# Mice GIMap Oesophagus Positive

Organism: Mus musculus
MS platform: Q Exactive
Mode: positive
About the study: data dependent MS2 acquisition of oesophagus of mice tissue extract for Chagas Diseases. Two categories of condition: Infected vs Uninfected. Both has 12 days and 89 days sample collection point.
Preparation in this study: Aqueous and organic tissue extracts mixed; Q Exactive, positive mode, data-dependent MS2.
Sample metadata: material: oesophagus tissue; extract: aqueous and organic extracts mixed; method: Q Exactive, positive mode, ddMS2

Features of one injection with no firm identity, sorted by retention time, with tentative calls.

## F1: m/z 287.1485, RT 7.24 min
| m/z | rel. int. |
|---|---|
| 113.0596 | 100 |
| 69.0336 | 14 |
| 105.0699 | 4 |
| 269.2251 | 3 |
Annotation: [M+H]+ of C14H22O6; best candidate, uncertain: C=C(C)C(=O)OCCOCCOCCOC(=O)C(=C)C. Estimated probability 0.68.
Structure candidates for C14H22O6 [M+H]+, most likely first: C=C(C)C(=O)OCCOCCOCCOC(=O)C(=C)C, p=0.68; not listed, p=0.32
Peak assignments: 69.0336 C4H5O+; 113.0596 C6H9O2+ loss of C8H14O4

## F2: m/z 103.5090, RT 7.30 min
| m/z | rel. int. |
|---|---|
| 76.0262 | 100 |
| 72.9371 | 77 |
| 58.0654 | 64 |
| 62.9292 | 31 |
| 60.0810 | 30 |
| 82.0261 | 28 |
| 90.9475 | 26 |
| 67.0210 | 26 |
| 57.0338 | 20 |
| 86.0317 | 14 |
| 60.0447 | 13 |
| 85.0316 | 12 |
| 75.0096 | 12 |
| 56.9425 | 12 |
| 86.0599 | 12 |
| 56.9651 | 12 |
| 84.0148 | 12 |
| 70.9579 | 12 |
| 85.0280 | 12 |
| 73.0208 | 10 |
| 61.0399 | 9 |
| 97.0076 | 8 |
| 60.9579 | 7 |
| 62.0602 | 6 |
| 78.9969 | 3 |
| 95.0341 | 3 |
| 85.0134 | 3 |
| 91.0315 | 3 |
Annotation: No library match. No confident formula.

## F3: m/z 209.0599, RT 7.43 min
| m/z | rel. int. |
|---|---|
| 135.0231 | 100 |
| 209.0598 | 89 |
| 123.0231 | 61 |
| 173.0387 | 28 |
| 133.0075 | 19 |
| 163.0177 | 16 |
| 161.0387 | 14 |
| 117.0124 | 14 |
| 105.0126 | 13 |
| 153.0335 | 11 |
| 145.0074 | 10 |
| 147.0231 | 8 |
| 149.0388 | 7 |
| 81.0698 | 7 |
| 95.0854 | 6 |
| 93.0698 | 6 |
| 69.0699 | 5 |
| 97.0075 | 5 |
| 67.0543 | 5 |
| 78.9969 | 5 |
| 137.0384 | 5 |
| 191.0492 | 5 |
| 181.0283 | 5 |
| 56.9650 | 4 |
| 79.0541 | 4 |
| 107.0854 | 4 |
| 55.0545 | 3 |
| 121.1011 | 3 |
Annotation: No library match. Tentative formulas, best first: C14H9O2+ (70% of fragment height). Losses from the precursor: 2 H2O to 173.0387, C2H6O to 163.0177. Low-mass fragments fit 69.0699 C5H9+, 67.0543 C5H7+.

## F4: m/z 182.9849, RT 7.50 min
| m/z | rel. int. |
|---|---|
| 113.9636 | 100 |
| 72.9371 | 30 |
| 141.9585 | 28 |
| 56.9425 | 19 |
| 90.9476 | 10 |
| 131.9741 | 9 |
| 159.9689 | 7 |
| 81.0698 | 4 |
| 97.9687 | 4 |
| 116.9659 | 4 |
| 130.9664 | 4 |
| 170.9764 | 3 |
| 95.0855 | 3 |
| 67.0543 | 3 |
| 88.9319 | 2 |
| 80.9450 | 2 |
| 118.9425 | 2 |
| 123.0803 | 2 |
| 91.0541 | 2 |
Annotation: Reads as inorganic or metal-containing ion. Estimated probability 0.80.

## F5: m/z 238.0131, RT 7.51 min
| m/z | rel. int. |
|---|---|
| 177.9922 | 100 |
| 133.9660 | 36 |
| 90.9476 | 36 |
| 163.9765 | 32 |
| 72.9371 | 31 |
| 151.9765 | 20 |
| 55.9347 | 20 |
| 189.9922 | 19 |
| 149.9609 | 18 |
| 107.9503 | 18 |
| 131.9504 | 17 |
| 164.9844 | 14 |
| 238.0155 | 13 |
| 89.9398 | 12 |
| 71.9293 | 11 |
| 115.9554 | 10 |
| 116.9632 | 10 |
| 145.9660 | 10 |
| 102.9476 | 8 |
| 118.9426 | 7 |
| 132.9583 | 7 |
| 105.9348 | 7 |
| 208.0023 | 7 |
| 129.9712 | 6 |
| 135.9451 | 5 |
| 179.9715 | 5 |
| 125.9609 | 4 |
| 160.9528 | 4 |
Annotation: Reads as inorganic or metal-containing ion. Estimated probability 0.80.
